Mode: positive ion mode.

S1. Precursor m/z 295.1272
84.0809	100	C5H10N+
295.1278	96	C14H19N2O5+ precursor
114.0663	90
120.0808	75	C8H10N+
130.0863	47	C6H12NO2+
251.1024	40	C12H15N2O4+ loss of C2H4O
70.0654	38	C4H8N+
72.0811	26	C4H10N+
86.0965	23	C5H12N+
147.1126	20	C6H15N2O2+
123.0792	20
178.0723	19
250.1187	16
137.0462	15	C7H7NO2+•
128.0705	14	C6H10NO2+
148.0604	13	C5H10NO4+
116.0705	13
277.1168	12	C14H17N2O4+ loss of H2O
Call: Best ion formula, uncertain: C14H19N2O5+. Confidence 0.63. RT = 31 s

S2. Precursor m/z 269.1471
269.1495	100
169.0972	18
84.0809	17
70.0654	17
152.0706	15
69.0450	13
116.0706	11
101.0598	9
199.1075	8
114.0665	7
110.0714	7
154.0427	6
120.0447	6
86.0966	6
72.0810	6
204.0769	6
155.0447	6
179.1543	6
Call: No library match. Candidate ion formulas, none certain: C11H22N2NaO4+ (87% of fragment height). Low-mass fragments fit 116.0706 C5H10NO2+, 86.0966 C5H12N+, 84.0809 C5H10N+, 72.0810 C4H10N+, 70.0654 C4H8N+, 69.0450 C3H5N2+. Possible markers: 86.0966 (leucine or isoleucine immonium), 84.0809 (lysine or pipecolate immonium), 70.0654 (proline immonium). RT = 31 s

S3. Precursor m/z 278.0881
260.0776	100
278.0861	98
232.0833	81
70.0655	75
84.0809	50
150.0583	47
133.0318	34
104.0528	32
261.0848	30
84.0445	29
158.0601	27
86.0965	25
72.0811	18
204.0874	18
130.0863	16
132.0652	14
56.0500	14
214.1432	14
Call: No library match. Candidate ion formulas, none certain: C11H20NO3S2+ (92% of fragment height). Losses from the precursor: H2O to 260.0776, CH2O2 to 232.0833, C2H2O3 to 204.0874. Low-mass fragments fit 132.0652 C5H10NO3+, 86.0965 C5H12N+, 84.0809 C5H10N+, 84.0445 C4H6NO+, 72.0811 C4H10N+, 70.0655 C4H8N+, 56.0500 C3H6N+. Possible markers: 86.0965 (leucine or isoleucine immonium), 84.0809 (lysine or pipecolate immonium), 84.0445 (glutamate or glutamine fragment). RT = 30 s

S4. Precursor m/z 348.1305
303.1442	100
348.1296	89	C14H22NO9+ precursor
86.0965	87
331.1395	50
303.1075	46	C13H19O8+ loss of CH3NO
84.0809	44
109.0761	33
116.0707	27
173.1284	27
70.0655	26
72.0811	21
136.0616	20
187.1443	18
182.0932	18	C10H14O3+•
130.0862	15
80.0497	14
118.0864	14
122.0602	13
Call: Best ion formula, uncertain: C14H22NO9+. A better scan would help confirm this. Confidence 0.76. RT = 30 s

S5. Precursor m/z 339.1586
339.1563	100	C16H24ClN4O2+ precursor
84.0809	84	C5H10N+
70.0654	36	C4H8N+
166.0614	26	C7H8N3O2+
194.1038	26	C10H14N2O2+•
130.0863	25	C6H12NO2+
277.1540	23
136.0758	22	C8H10NO+
72.0811	21	C4H10N+
110.0714	20	C5H8N3+
86.0966	19	C5H12N+
116.0706	18	C5H10NO2+
211.0540	16
156.0766	15	C6H10N3O2+
295.1653	15
120.0809	15	C8H10N+
114.0663	13	C4H8N3O+
84.0444	13	C4H6NO+
Call: Best ion formula, uncertain: C16H24ClN4O2+. A better scan would help confirm this. Confidence 0.74. RT = 30 s

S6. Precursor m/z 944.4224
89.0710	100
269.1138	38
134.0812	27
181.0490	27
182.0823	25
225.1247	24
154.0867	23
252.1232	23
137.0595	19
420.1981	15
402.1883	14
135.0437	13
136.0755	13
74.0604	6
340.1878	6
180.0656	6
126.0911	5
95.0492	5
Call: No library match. No formula scored well. Low-mass fragments fit 154.0867 C8H12NO2+, 134.0812 C5H12NO3+, 89.0710 C3H9N2O+, 74.0604 C3H8NO+. RT = 29 s

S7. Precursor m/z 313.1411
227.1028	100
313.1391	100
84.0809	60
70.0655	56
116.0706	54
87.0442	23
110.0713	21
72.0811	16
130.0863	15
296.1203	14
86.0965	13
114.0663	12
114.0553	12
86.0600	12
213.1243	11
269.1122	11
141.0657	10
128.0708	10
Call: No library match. Candidate ion formulas, none certain: C15H17N6O2+ (85% of fragment height). Low-mass fragments fit 141.0657 C6H9N2O2+, 116.0706 C5H10NO2+, 114.0553 C5H8NO2+, 87.0442 C4H7O2+, 86.0965 C5H12N+, 86.0600 C4H8NO+, 84.0809 C5H10N+, 72.0811 C4H10N+, 70.0655 C4H8N+. Possible markers: 84.0809 (lysine or pipecolate immonium), 70.0655 (proline immonium). RT = 30 s

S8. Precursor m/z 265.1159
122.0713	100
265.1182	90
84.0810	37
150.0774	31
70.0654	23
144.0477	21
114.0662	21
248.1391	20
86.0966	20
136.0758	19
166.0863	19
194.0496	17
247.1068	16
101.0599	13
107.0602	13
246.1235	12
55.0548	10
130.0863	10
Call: Best ion formula, uncertain: C13H17N2O4+. A better scan would help confirm this. RT = 31 s

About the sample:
Source: Mus musculus
Instrument: Q Exactive
Preparation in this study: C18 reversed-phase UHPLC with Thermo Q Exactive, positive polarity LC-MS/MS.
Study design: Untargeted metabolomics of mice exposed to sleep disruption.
Treatment: sleep disruption (group not specified)
Strain: C57BL/6N
Method: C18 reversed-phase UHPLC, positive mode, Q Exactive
Study: ONR MouseStudy
Tags: Sleep disruption
MassIVE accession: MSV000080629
